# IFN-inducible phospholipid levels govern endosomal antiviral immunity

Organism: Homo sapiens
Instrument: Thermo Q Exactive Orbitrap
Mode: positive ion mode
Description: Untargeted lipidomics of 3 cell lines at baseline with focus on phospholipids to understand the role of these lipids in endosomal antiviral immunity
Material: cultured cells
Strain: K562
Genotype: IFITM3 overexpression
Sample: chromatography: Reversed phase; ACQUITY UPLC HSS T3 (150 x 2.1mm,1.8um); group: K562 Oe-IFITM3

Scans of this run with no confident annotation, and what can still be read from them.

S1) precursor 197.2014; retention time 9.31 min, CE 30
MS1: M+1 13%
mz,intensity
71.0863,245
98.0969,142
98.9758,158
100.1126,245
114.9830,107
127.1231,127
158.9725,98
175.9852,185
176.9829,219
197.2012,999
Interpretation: Best ion formula, uncertain: C12H25N2+. This spectrum alone may not be enough to confirm it.

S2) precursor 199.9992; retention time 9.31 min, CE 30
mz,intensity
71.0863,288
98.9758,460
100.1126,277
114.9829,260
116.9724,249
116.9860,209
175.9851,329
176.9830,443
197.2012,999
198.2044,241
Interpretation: No annotation. The spectrum may be mixed.

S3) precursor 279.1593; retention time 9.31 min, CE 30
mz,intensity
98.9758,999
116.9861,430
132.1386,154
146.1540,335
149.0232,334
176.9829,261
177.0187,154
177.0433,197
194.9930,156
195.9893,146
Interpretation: Composition C16H23O4+; not identified further. Some main peaks are unassigned, so the spectrum may be mixed. The spectrum may be mixed.

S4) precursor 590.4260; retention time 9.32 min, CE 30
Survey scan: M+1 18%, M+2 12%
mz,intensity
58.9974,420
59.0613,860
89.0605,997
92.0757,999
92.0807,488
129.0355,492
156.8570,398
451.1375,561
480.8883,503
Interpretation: Best ion formula, uncertain: C31H60NO9+. This scan alone may not settle the call. Some main peaks are unassigned, so the spectrum may be mixed.

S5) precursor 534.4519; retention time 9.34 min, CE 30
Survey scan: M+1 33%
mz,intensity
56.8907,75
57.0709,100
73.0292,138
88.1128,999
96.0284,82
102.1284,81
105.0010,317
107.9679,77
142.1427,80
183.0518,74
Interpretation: By mass alone: 102.1284 C6H16N+, 88.1128 C5H14N+, 73.0292 C3H5O2+.

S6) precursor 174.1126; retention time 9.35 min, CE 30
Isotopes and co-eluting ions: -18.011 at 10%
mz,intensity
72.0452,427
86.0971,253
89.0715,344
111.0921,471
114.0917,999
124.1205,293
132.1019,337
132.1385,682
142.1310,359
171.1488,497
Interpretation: C8H16NO3+; most likely C8H15NO3 as [M+H]+. No structure assigned. Some main peaks are unassigned, so the spectrum may be mixed.

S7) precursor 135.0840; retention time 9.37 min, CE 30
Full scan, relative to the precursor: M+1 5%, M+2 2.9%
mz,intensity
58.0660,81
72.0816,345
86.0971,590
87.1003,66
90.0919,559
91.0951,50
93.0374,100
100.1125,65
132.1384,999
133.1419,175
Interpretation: Neutral losses: C3H6 to 93.0374.

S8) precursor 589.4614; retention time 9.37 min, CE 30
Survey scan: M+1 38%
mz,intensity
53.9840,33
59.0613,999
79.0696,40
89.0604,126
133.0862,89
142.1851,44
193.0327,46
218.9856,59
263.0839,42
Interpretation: By mass alone: 133.0862 C6H13O3+, 89.0604 C4H9O2+.

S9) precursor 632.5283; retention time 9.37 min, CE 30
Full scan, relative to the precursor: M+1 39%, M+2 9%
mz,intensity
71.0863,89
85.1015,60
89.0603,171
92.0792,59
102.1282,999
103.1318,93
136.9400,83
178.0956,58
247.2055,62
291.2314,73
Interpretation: By mass alone: 102.1282 C6H16N+, 89.0603 C4H9O2+, 85.1015 C6H13+, 71.0863 C5H11+. Possible markers: 89.0603 (polyethylene glycol unit).

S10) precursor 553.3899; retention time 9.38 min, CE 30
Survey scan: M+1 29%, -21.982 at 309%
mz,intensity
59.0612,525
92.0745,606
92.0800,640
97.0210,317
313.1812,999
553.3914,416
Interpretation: Composition C30H58NaO5S+; not identified further. Another ion of the same compound would help confirm this. Some main peaks are unassigned, so the spectrum may be mixed.

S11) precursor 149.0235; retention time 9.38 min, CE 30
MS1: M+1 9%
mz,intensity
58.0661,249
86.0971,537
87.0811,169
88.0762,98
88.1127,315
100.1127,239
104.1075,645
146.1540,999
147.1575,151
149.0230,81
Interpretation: No confident match or formula.

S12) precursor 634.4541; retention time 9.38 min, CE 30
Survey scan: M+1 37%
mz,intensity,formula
63.9619,117,
89.0603,360,C4H9O2+
102.1283,999,
133.0858,154,C6H13O3+
161.9644,135,
476.0147,171,
Interpretation: Best ion formula, uncertain: C33H64NO10+. This scan alone may not settle the call.

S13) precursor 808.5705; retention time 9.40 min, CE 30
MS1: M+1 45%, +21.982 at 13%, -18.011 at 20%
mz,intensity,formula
86.0970,98,C5H12N+
92.0772,158,
184.0734,999,C5H15NO4P+
408.9556,88,
723.5645,100,
744.6522,85,
Interpretation: C42H83NO11P+; most likely C42H82NO11P as [M+H]+. No structure assigned.
Structure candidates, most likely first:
  CCCCCCCCCCCCCCCC(=O)OCC(COP(=O)([O-])OCC[N+](C)(C)C)OC(=O)CCCCCCCC1OOC(CCCCCCCC)O1 as [M+H]+ (41%)
  CCCCCCCCCCCCCCCC(=O)OCC(COP(=O)(O)OCC[N+](C)(C)C)OC(=O)CCCCCCCC1OOOC1CCCCCCCC as [M]+ (7%)
  none of these (52%)

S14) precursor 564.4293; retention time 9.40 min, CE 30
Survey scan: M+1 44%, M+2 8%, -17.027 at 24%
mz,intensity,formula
57.0708,118,C4H9+
71.0864,84,C5H11+
85.1019,87,C6H13+
92.0765,135,
102.1280,63,
102.9853,184,C3H3O2S+
120.9958,999,C3H5O3S+
136.9407,137,
193.0165,218,
208.0048,58,
Interpretation: C30H62NO6S+; most likely C30H58O6S as [M+NH4]+. No structure assigned.
Structure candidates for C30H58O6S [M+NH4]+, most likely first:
  Propanoic acid, 3,3'-sulfonylbis-, didodecyl ester, CCCCCCCCCCCCOC(=O)CCS(=O)(=O)CCC(=O)OCCCCCCCCCCCC (11%)
  CCCCCCCCCCC(C)OC(=O)CCS(=O)(=O)CCC(=O)OC(C)CCCCCCCCCC (in silico) (9%)
  none of these (80%)

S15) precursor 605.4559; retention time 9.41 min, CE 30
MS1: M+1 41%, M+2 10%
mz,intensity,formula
51.0788,80,
59.0612,999,C2H7N2+
92.0782,365,
102.9663,115,
306.2133,119,C18H30N2S+•
545.9850,112,
Interpretation: Best ion formula, uncertain: C32H65N2O6S+. Another ion of the same compound would help confirm this.

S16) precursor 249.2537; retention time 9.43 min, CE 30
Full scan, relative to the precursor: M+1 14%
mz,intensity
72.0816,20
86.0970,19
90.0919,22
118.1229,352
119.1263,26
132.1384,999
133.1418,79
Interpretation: By mass alone: 132.1384 C7H18NO+, 118.1229 C6H16NO+.

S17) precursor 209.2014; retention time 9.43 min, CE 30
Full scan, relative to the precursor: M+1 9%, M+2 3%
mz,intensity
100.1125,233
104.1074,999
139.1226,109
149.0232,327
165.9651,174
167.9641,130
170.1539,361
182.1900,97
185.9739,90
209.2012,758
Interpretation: Best ion formula, uncertain: C13H25N2+. This spectrum alone may not be enough to confirm it. Some main peaks are unassigned, so the spectrum may be mixed.

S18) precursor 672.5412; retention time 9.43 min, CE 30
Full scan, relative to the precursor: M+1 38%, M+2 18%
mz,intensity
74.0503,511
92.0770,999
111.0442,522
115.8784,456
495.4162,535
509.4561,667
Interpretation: Best ion formula, uncertain: C38H74NO8+. Some main peaks are unassigned, so the spectrum may be mixed.

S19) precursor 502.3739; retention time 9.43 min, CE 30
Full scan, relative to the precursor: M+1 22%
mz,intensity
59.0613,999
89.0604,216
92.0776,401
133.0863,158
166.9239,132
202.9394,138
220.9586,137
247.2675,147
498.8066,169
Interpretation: Best ion formula, uncertain: C27H52NO7+. This spectrum alone may not be enough to confirm it. Some main peaks are unassigned, so the spectrum may be mixed.

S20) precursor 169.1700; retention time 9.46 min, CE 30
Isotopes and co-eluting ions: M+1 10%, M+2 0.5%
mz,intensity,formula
71.0863,194,C5H11+ (loss of C5H10N2)
72.0816,174,C4H10N+ (loss of C6H11N)
84.0814,67,C5H10N+ (loss of C5H11N)
86.0971,199,C5H12N+ (loss of C5H9N)
100.1126,180,C6H14N+ (loss of C4H7N)
110.0968,79,C7H12N+ (loss of C3H9N)
111.0920,91,C6H11N2+ (loss of C4H10)
123.1170,201,C9H15+ (loss of CH6N2)
141.1273,220,
169.1699,999,C10H21N2+ precursor
Interpretation: Best ion formula, uncertain: C10H21N2+.

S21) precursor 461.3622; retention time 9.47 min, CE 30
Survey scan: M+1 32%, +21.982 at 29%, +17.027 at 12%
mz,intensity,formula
57.0708,595,C4H9+
59.0613,464,
71.0863,675,C5H11+
80.9487,280,
85.1018,999,C6H13+
86.1053,248,
92.0766,306,
98.9650,245,
149.0228,513,C8H5O3+
379.1731,265,
Interpretation: Best ion formula, uncertain: C29H49O4+. This scan alone may not settle the call.
Structure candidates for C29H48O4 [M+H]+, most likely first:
  CC(C)CCCCCCCCCCOC(=O)c1ccccc1C(=O)OCCCCCC(C)C (9%)
  1-O-decyl 2-O-undecyl benzene-1,2-dicarboxylate, CCCCCCCCCCCOC(=O)c1ccccc1C(=O)OCCCCCCCCCC (3%)
  none of these (88%)

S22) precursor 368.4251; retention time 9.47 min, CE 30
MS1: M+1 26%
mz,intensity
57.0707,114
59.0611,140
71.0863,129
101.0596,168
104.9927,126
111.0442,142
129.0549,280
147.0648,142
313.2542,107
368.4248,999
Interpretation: Best ion formula, uncertain: C25H54N+. This scan alone may not settle the call.

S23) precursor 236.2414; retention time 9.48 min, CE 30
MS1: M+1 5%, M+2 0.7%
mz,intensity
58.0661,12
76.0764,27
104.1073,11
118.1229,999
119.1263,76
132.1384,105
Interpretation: Unknown.

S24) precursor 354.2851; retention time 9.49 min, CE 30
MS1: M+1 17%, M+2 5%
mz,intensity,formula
50.9740,42,
55.0552,53,C4H7+
56.9128,54,
59.0500,144,C3H7O+
59.0611,54,
87.0448,81,C4H7O2+
92.0757,113,
103.0757,999,C5H11O2+
117.8812,54,
334.9368,61,
Interpretation: C17H40NO6+; most likely C17H36O6 as [M+NH4]+. No structure assigned. This scan alone may not settle the call.
Structure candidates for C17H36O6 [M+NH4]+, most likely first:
  CCCCOCCOCCOCOCCOCCOCCCC (38%)
  none of these (62%)

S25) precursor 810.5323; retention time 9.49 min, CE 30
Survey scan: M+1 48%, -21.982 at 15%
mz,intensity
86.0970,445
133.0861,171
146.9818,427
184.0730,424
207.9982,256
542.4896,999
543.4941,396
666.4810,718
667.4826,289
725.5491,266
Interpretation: By mass alone: 133.0861 C6H13O3+, 86.0970 C5H12N+. Possible markers: 133.0861 (polyethylene glycol unit).

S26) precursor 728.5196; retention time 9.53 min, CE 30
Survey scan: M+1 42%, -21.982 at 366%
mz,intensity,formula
52.0523,113,
86.0971,490,C5H12N+
125.9279,140,
146.9813,792,C2H5NaO4P+
184.0740,999,
185.9758,139,
542.4908,713,C34H65NNaO2+
543.4886,348,
666.4766,303,
667.4833,304,
Interpretation: Best ion formula, uncertain: C38H76NNaO8P+.

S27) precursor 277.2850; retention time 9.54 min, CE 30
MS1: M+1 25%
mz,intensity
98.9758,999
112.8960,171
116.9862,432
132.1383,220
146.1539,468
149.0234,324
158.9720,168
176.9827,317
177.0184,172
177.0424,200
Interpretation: By mass alone: 146.1539 C8H20NO+, 132.1383 C7H18NO+.

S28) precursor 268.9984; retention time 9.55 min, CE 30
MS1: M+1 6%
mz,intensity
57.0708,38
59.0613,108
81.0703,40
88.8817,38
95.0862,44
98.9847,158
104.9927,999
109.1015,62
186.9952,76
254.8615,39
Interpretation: Likely salt cluster ion: C6H9O6Na4+.

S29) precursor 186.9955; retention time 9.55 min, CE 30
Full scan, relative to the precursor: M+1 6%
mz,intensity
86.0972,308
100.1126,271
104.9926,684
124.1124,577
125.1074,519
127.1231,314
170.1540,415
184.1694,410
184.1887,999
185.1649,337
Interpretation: Not annotated.

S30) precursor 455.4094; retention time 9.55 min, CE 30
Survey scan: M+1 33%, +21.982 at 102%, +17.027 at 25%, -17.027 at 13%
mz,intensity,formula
53.9477,205,
66.9720,200,
82.0822,190,
92.0793,220,
101.0605,999,C5H9O2+
111.0443,698,C6H7O2+
129.0545,665,C6H9O3+
315.1784,273,
329.8793,254,
426.7566,220,
Interpretation: Best ion formula, uncertain: C28H55O4+.
Structure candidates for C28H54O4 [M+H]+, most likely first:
  6-docosoxy-6-oxohexanoic acid, CCCCCCCCCCCCCCCCCCCCCCOC(=O)CCCCC(=O)O (16%)
  6-O-octan-2-yl 1-O-tetradecyl hexanedioate, CCCCCCCCCCCCCCOC(=O)CCCCC(=O)OC(C)CCCCCC (4%)
  none of these (80%)

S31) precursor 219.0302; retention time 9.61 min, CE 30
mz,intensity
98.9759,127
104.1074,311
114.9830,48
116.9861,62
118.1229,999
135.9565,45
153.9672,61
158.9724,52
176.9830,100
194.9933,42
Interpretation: No annotation. The spectrum may be mixed.

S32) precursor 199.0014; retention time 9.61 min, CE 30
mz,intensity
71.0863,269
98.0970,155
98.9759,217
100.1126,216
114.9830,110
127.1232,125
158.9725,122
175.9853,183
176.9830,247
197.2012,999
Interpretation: Unknown. The spectrum may be mixed.

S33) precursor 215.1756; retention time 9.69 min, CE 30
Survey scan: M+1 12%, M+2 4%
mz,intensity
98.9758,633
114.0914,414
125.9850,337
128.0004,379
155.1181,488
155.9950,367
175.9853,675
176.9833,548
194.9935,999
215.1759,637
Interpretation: Best ion formula, uncertain: C11H23N2O2+. This spectrum alone may not be enough to confirm it. Some main peaks are unassigned, so the spectrum may be mixed.

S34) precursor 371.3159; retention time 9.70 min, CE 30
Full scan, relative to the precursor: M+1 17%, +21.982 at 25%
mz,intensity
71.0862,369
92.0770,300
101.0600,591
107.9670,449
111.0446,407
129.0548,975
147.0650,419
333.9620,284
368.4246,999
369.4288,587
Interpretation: Composition C22H43O4+; not identified further. Some main peaks are unassigned, so the spectrum may be mixed.
